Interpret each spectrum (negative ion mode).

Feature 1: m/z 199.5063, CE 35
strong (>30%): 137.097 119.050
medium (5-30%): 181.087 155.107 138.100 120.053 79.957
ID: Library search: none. No formula scored well. Eluted at 413 s.

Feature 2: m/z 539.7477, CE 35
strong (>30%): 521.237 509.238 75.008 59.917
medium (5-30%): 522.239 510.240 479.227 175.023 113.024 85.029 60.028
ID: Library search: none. No formula scored well. By mass alone: 113.024 C5H5O3-, 85.029 C4H5O2-, 75.008 C2H3O3-. Often a marker: 113.024 (hexuronic acid or hexose fragment); isomers are possible. Eluted at 416 s.

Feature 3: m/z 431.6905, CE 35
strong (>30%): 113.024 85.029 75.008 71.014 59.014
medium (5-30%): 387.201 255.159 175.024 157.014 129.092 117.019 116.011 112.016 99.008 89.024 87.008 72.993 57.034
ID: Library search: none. No formula scored well. By mass alone: 157.014 C6H5O5-, 129.092 C7H13O2-, 117.019 C4H5O4-, 113.024 C5H5O3-, 99.008 C4H3O3-, 89.024 C3H5O3-, 87.008 C3H3O3-, 85.029 C4H5O2-, 75.008 C2H3O3-, 72.993 C2HO3-, 71.014 C3H3O2-, 59.014 C2H3O2-, 57.034 C3H5O-. Often a marker: 113.024 (hexuronic acid or hexose fragment); isomers are possible. Eluted at 417 s.

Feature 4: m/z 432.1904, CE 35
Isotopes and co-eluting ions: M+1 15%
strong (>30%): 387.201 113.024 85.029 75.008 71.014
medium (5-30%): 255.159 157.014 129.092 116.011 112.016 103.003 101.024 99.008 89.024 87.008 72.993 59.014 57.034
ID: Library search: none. Formula candidates: C16H36NO8P2- (score 0.40, explains 100%). By mass alone: 157.014 C6H5O5-, 129.092 C7H13O2-, 113.024 C5H5O3-, 103.003 C3H3O4-, 101.024 C4H5O3-, 99.008 C4H3O3-, 89.024 C3H5O3-, 87.008 C3H3O3-, 85.029 C4H5O2-, 75.008 C2H3O3-, 72.993 C2HO3-, 71.014 C3H3O2-, 59.014 C2H3O2-, 57.034 C3H5O-. Often a marker: 113.024 (hexuronic acid or hexose fragment); isomers are possible. Eluted at 418 s.

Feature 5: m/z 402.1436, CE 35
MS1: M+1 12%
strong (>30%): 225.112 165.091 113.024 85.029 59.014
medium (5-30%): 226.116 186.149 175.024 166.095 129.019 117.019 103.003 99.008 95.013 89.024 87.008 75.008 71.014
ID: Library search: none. No formula scored well. By mass alone: 165.091 C10H13O2-, 129.019 C5H5O4-, 117.019 C4H5O4-, 113.024 C5H5O3-, 103.003 C3H3O4-, 99.008 C4H3O3-, 95.013 C5H3O2-, 89.024 C3H5O3-, 87.008 C3H3O3-, 85.029 C4H5O2-, 75.008 C2H3O3-, 71.014 C3H3O2-, 59.014 C2H3O2-. Often a marker: 113.024 (hexuronic acid or hexose fragment); isomers are possible. Eluted at 418 s.

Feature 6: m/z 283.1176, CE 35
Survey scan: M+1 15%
strong (>30%): 239.128 [C13H19O4- (loss of CO2)]
medium (5-30%): 283.119 [C14H19O6- (precursor)] 240.131 239.163 221.165 195.138 [C12H19O2- (loss of C2O4)] 165.128 [C11H17O- (loss of C3H2O5)] 145.061 137.097 [C9H13O- (loss of C5H6O5)] 130.087 127.051 81.071 [C6H9-] 74.024
weak (<5%): 265.143 222.149 221.117 203.071 177.128
ID: Tentative composition C14H19O6-. Another ion of the same compound would help confirm this. Confidence 0.62. Eluted at 419 s.

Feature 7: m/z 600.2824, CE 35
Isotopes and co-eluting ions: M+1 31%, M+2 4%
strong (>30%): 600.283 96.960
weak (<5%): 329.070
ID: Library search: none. Formula candidates: C29H46NO10S- (score 0.33, explains 100%). Eluted at 422 s.

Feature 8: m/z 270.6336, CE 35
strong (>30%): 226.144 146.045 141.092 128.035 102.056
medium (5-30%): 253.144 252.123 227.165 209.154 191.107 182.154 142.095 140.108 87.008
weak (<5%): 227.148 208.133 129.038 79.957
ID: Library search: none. No formula scored well. Eluted at 423 s.

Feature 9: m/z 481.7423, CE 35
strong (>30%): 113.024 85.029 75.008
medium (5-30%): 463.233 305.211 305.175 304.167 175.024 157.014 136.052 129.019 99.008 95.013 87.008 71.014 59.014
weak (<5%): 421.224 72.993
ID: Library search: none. No formula scored well. By mass alone: 157.014 C6H5O5-, 129.019 C5H5O4-, 113.024 C5H5O3-, 99.008 C4H3O3-, 95.013 C5H3O2-, 87.008 C3H3O3-, 85.029 C4H5O2-, 75.008 C2H3O3-, 71.014 C3H3O2-, 59.014 C2H3O2-. Often a marker: 113.024 (hexuronic acid or hexose fragment); isomers are possible. Eluted at 425 s.

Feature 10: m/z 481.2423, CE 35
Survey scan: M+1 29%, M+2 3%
strong (>30%): 481.243 [C25H37O9- (precursor)]
medium (5-30%): 305.174 [C18H25O4- (loss of C7H12O5)] 113.024 [C5H5O3-] 85.029 [C4H5O2-] 75.008 [C2H3O3-]
weak (<5%): 463.233 [C25H35O8- (loss of H2O)] 421.222 [C23H33O7- (loss of C2H4O2)] 359.222 [C22H31O4- (loss of C3H6O5)] 304.167 175.024 [C6H7O6-] 157.014 [C6H5O5-] 136.052 129.019 [C5H5O4-] 99.008 [C4H3O3-] 95.014 [C5H3O2-] 87.008 [C3H3O3-] 71.014 [C3H3O2-] 59.014 [C2H3O2-]
ID: Tentatively 11-beta-hydroxyandrosterone-3-glucuronide, CC12CC(O)C3C(CCC4CC(OC5OC(C(=O)O)C(O)C(O)C5O)CCC43C)C1CCC2=O or a related isomer (C25H38O9, [M-H]-). Confidence 0.51. Eluted at 426 s.
Ranked candidates for C25H38O9 [M-H]-: 11-beta-hydroxyandrosterone-3-glucuronide, CC12CC(O)C3C(CCC4CC(OC5OC(C(=O)O)C(O)C(O)C5O)CCC43C)C1CCC2=O 0.41; CC12CCC3C(CCC4CC(OC5OC(C(=O)O)C(O)C(O)C5O)CC(O)C43C)C1CCC2=O 0.04; none of these 0.55

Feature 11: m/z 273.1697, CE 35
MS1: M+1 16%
strong (>30%): 273.170 [C14H25O5- (precursor)] 145.050 [C6H9O4- (loss of C8H16O)] 115.040 [C5H7O3- (loss of C9H18O2)]
medium (5-30%): 255.159 [C14H23O4- (loss of H2O)] 237.148 [C14H21O3- (loss of 2 H2O)] 193.159 [C13H21O- (loss of CH4O4)] 193.086 [C11H13O3- (loss of C3H12O2)] 178.063 175.148 [C13H19- (loss of CH6O5)] 155.107 [C9H15O2- (loss of C5H10O3)] 139.112 [C9H15O- (loss of C5H10O4)] 129.055 [C6H9O3- (loss of C8H16O2)] 127.112 [C8H15O- (loss of C6H10O4)] 101.060 [C5H9O2- (loss of C9H16O3)] 79.957 73.029 [C3H5O2-] 71.013 [C3H3O2-] 59.014 [C2H3O2-]
ID: A weak lead: FA 14:1;O3, C14H26O5, [M-H]-. Confidence 0.51. Eluted at 428 s.

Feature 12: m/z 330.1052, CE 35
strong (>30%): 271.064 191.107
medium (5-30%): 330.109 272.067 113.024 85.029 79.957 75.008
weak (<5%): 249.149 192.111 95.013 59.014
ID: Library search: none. No formula scored well. By mass alone: 113.024 C5H5O3-, 85.029 C4H5O2-, 75.008 C2H3O3-. Eluted at 430 s.

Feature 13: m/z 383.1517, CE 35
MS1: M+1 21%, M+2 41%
strong (>30%): 383.152 [C19H27O6S- (precursor)] 96.960 [HO4S-]
ID: C19H27O6S-; most likely C19H28O6S as [M-H]-. No structure assigned. Likely class: Steroids and steroid derivatives. This scan alone may not settle the call. Confidence 0.91. Eluted at 430 s.
Ranked candidates for C19H28O6S [M-H]-: 3beta-sulfooxy-16alpha-hydroxy-androst-5-en-17-one, CC12CCC3C(CC=C4CC(OS(=O)(=O)O)CCC43C)C1CC(O)C2=O 0.20; CC12CCC3C(C(O)C=C4CC(OS(=O)(=O)O)CCC43C)C1CCC2=O 0.06; CC12CCC3C(CC=C4CC(O)(OS(=O)(=O)O)CCC43C)C1CCC2=O 0.05; 11-ketoetiocholanolone sulfate, CC12CC(=O)C3C(CCC4CC(OS(=O)(=O)O)CCC43C)C1CCC2=O 0.05; 19-hydroxy-17-oxoandrost-5-en-3-yl sulfuric acid, CC12CCC3C(CC=C4CC(OS(=O)(=O)O)CCC43CO)C1CCC2=O 0.04; none of these 0.60

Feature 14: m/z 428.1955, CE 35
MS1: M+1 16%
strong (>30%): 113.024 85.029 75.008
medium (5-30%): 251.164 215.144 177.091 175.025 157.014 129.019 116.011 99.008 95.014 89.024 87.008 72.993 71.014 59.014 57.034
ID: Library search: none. Formula candidates: C17H36NO7P2- (score 0.55, explains 100%). The first would be C17H37NO7P2 as [M-H]-. If C17H36NO7P2-: fragments: 251.164 C15H23O3-, 215.144 C15H19O-, 177.091 C11H13O2-, 129.019 C5H5O4-, 113.024 C5H5O3-, 99.008 C4H3O3-, 95.014 C5H3O2-, 89.024 C3H5O3-, 87.008 C3H3O3-, 85.029 C4H5O2-, 75.008 C2H3O3-, 72.993 C2HO3-, 71.014 C3H3O2-, 59.014 C2H3O2-, 57.034 C3H5O-. Eluted at 435 s.

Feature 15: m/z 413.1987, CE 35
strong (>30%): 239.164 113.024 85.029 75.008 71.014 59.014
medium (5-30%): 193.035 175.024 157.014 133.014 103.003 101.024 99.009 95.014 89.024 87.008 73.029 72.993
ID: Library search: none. Formula candidates: C21H33O6S- (score 0.88, explains 96%). The first would be C21H34O6S as [M-H]-. If C21H33O6S-: peaks explained: 239.164 C14H23O3-, 175.024 C6H7O6-, 157.014 C6H5O5-, 133.014 C4H5O5-, 113.024 C5H5O3-, 103.003 C3H3O4-, 101.024 C4H5O3-, 99.009 C4H3O3-, 95.014 C5H3O2-, 89.024 C3H5O3-, 87.008 C3H3O3-, 85.029 C4H5O2-, 75.008 C2H3O3-, 73.029 C3H5O2-, 72.993 C2HO3-, 71.014 C3H3O2-, 59.014 C2H3O2-. The spectrum may be mixed. Eluted at 438 s.

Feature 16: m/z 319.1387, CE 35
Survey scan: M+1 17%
strong (>30%): 143.107 [C8H15O2- (loss of C6H8O6)] 113.024 [C5H5O3-] 85.029 [C4H5O2-] 75.008 [C2H3O3-] 59.014 [C2H3O2-]
medium (5-30%): 145.061 144.111 129.019 [C5H5O4- (loss of C9H18O4)] 117.019 [C4H5O4-] 115.003 [C4H3O4-] 103.003 [C3H3O4-] 99.008 [C4H3O3-] 95.013 [C5H3O2-] 89.024 [C3H5O3-] 87.008 [C3H3O3-] 72.993 [C2HO3-] 71.014 [C3H3O2-] 57.034 [C3H5O-]
ID: Tentatively Valproic acid acyl-glucuronide, CCCC(CCC)C(=O)OC1OC(C(=O)O)C(O)C(O)C1O or a related isomer (C14H24O8, [M-H]-). Likely class: Organooxygen compounds. Confidence 0.51. Eluted at 443 s.
Ranked candidates for C14H24O8 [M-H]-: Valproic acid acyl-glucuronide, CCCC(CCC)C(=O)OC1OC(C(=O)O)C(O)C(O)C1O 0.26; Octanoylglucuronide, CCCCCCCC(=O)OC1OC(C(=O)O)C(O)C(O)C1O 0.05; none of these 0.69

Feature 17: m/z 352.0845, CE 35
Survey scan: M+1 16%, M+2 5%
strong (>30%): 272.128 [C16H18NO3- (loss of SO3)]
medium (5-30%): 352.085 [C16H18NO6S- (precursor)] 273.132
ID: C16H18NO6S-; most likely C16H19NO6S as [M-H]-. No structure assigned. Confidence 0.79. Eluted at 445 s.

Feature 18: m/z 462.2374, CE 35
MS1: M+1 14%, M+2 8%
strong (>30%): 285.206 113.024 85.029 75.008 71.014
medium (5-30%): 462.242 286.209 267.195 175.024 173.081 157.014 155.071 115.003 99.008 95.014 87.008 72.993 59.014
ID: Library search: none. Formula candidates: C18H42NO8P2- (score 0.36, explains 96%). By mass alone: 173.081 C8H13O4-, 157.014 C6H5O5-, 155.071 C8H11O3-, 115.003 C4H3O4-, 113.024 C5H5O3-, 99.008 C4H3O3-, 95.014 C5H3O2-, 87.008 C3H3O3-, 85.029 C4H5O2-, 75.008 C2H3O3-, 72.993 C2HO3-, 71.014 C3H3O2-, 59.014 C2H3O2-. Often a marker: 113.024 (hexuronic acid or hexose fragment); isomers are possible. Eluted at 447 s.

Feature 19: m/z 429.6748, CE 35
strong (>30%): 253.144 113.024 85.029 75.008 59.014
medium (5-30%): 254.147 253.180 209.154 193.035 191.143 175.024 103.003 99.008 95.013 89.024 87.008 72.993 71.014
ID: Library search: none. No formula scored well. By mass alone: 113.024 C5H5O3-, 103.003 C3H3O4-, 99.008 C4H3O3-, 95.013 C5H3O2-, 89.024 C3H5O3-, 87.008 C3H3O3-, 85.029 C4H5O2-, 75.008 C2H3O3-, 72.993 C2HO3-, 71.014 C3H3O2-, 59.014 C2H3O2-. Often a marker: 113.024 (hexuronic acid or hexose fragment); isomers are possible. Eluted at 449 s.

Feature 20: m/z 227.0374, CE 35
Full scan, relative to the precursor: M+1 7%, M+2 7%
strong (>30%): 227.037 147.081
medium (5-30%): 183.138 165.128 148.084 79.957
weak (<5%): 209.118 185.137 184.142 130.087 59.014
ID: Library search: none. Formula candidates: C10H11O4S- (score 0.91, explains 47%). The first would be C10H12O4S as [M-H]-. Mass differences fit SO3 to 147.081. Eluted at 452 s.

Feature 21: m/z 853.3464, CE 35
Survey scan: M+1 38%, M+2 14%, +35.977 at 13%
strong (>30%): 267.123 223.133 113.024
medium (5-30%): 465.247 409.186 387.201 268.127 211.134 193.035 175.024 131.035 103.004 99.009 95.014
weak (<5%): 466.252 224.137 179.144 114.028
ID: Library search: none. No formula scored well. By mass alone: 131.035 C5H7O4-, 113.024 C5H5O3-, 103.004 C3H3O4-, 99.009 C4H3O3-, 95.014 C5H3O2-. Often a marker: 113.024 (hexuronic acid or hexose fragment); isomers are possible. Eluted at 456 s.

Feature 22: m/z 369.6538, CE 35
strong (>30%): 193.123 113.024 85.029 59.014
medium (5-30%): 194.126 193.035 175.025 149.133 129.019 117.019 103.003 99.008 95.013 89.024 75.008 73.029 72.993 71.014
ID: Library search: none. No formula scored well. By mass alone: 149.133 C11H17-, 129.019 C5H5O4-, 117.019 C4H5O4-, 113.024 C5H5O3-, 103.003 C3H3O4-, 99.008 C4H3O3-, 95.013 C5H3O2-, 89.024 C3H5O3-, 85.029 C4H5O2-, 75.008 C2H3O3-, 73.029 C3H5O2-, 72.993 C2HO3-, 71.014 C3H3O2-, 59.014 C2H3O2-. Often a marker: 113.024 (hexuronic acid or hexose fragment); isomers are possible. Eluted at 457 s.

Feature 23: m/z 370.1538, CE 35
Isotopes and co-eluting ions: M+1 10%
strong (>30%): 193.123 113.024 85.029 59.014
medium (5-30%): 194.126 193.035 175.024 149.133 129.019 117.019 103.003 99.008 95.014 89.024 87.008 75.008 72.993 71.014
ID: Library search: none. Formula candidates: C14H30NO6P2- (score 0.46, explains 90%). By mass alone: 149.133 C11H17-, 129.019 C5H5O4-, 117.019 C4H5O4-, 113.024 C5H5O3-, 103.003 C3H3O4-, 99.008 C4H3O3-, 95.014 C5H3O2-, 89.024 C3H5O3-, 87.008 C3H3O3-, 85.029 C4H5O2-, 75.008 C2H3O3-, 72.993 C2HO3-, 71.014 C3H3O2-, 59.014 C2H3O2-. Often a marker: 113.024 (hexuronic acid or hexose fragment); isomers are possible. Eluted at 459 s.

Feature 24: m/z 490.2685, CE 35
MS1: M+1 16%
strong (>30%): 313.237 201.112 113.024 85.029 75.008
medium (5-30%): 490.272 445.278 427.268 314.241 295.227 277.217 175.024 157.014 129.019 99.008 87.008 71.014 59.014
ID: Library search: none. Formula candidates: C20H46NO8P2- (score 0.89, explains 95%). If C20H46NO8P2-: assigned ions: 313.237 C18H33O4-, 295.227 C18H31O3-, 277.217 C18H29O2-, 201.112 C10H17O4-, 157.014 C6H5O5-, 129.019 C5H5O4-, 113.024 C5H5O3-, 99.008 C4H3O3-, 87.008 C3H3O3-, 85.029 C4H5O2-, 75.008 C2H3O3-, 71.014 C3H3O2-, 59.014 C2H3O2-. Eluted at 463 s.

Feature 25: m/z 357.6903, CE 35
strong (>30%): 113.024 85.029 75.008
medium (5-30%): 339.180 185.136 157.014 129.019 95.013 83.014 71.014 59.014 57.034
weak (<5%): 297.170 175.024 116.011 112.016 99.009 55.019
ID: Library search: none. No formula scored well. By mass alone: 157.014 C6H5O5-, 129.019 C5H5O4-, 113.024 C5H5O3-, 95.013 C5H3O2-, 85.029 C4H5O2-, 83.014 C4H3O2-, 75.008 C2H3O3-, 71.014 C3H3O2-, 59.014 C2H3O2-, 57.034 C3H5O-. Often a marker: 113.024 (hexuronic acid or hexose fragment); isomers are possible. Eluted at 466 s.

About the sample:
Acquired on: Thermo Orbitrap Exploris 480
Run type: pooled QC
Run details: material: Urine; sample source: Solvent Mixture; chromatography: Reversed phase; ACQUITY UPLC HSS C18 (100 x 2.1mm,1.8um)
Project: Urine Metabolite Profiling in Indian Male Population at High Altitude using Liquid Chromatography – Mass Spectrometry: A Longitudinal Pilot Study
